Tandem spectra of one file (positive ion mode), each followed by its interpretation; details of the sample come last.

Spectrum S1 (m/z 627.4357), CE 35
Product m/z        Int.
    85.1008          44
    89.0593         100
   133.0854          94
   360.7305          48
Tentative composition C37H59N2O6+. The spectrum may be mixed. Elutes at 5.4 min.
Peak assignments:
  85.1008 C6H13+

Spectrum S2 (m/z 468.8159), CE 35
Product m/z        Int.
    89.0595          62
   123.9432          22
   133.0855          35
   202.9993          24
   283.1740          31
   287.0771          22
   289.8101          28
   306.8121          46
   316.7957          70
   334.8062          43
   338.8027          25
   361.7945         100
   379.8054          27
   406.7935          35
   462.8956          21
Likely inorganic or metal-containing ion. The spectrum may be mixed. Elutes at 7.2 min.

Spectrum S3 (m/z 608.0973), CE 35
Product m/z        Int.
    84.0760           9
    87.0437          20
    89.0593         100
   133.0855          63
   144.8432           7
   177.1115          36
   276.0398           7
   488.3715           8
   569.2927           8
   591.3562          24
Formula: undetermined. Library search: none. The spectrum may be mixed. Elutes at 5.6 min.

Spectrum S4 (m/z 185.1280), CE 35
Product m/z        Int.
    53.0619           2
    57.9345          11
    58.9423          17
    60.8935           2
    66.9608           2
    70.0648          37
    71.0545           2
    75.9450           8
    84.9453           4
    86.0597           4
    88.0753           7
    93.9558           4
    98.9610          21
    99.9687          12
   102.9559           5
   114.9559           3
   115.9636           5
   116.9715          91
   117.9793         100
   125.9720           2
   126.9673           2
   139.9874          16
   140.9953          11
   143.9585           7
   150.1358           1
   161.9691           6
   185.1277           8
Likely formula C9H16N2O2 ([M+H]+, ion C9H17N2O2+). Some main peaks are unassigned, so the spectrum may be mixed. The spectrum may be mixed. Elutes at 7.5 min.

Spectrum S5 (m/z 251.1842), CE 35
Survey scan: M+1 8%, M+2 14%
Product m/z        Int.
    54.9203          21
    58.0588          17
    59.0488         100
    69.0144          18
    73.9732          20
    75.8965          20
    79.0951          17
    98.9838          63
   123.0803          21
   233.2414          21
Formula: undetermined. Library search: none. Elutes at 5.5 min.

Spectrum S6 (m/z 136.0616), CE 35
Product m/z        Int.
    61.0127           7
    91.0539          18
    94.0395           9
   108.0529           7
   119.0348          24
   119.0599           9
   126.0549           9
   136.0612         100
The ion is C5H6N5+. Elutes at 4.5 min.

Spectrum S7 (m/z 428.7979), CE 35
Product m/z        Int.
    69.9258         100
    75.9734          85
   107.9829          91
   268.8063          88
Likely inorganic or metal-containing ion. Elutes at 4.7 min.

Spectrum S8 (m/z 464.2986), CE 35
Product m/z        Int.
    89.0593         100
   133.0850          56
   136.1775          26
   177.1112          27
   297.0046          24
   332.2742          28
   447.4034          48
Tentative composition C26H42NO6+. A better scan would help confirm this. The spectrum may be mixed. Elutes at 4.4 min.

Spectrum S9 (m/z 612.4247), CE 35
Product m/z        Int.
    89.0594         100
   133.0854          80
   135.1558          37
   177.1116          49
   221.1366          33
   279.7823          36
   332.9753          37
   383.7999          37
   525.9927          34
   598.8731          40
Tentative composition C37H58NO6+. Elutes at 7.6 min.

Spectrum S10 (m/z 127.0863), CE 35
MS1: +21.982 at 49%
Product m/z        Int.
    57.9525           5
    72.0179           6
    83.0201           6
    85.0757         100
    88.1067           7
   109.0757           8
Likely formula C6H10N2O ([M+H]+, ion C6H11N2O+). Elutes at 6.0 min.
Peak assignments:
  85.0757 C4H9N2+ loss of C2H2O
  109.0757 C6H9N2+ loss of H2O

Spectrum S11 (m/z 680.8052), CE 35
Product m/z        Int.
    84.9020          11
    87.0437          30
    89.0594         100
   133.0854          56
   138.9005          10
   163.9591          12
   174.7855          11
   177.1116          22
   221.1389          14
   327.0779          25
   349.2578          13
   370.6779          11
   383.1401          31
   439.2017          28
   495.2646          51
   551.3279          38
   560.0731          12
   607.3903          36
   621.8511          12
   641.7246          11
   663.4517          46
Formula: undetermined. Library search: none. The spectrum may be mixed. Elutes at 5.9 min.

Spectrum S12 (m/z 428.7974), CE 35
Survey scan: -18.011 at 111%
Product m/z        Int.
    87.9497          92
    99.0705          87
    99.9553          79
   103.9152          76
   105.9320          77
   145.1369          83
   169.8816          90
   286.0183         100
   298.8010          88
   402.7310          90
Likely inorganic or metal-containing ion. Elutes at 5.3 min.

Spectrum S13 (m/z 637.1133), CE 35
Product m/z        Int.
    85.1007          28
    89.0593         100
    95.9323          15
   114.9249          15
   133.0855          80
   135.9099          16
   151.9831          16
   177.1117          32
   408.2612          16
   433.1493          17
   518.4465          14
Formula: undetermined. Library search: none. The spectrum may be mixed. Elutes at 5.5 min.

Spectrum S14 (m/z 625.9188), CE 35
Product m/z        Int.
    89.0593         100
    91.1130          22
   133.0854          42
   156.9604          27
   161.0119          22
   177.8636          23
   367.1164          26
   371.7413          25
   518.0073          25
Formula: undetermined. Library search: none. The spectrum may be mixed. Elutes at 8.2 min.

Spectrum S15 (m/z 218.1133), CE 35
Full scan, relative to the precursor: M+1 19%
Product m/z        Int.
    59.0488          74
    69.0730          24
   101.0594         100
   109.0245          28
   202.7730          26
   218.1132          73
Tentative composition C8H16N3O4+. Elutes at 7.8 min.
Peak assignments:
  59.0488 C3H7O+
  101.0594 C5H9O2+
  218.1132 C8H16N3O4+ (precursor)

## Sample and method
Organism: Homo sapiens
MS platform: Obitrap ID-X Tribrid
Decomposition stage: Skeletonised
Clinical group: deceased body donor
Method: HILIC, positive ESI, metabolomics
Material: tibial bone
Time: 219 days post-mortem
Title: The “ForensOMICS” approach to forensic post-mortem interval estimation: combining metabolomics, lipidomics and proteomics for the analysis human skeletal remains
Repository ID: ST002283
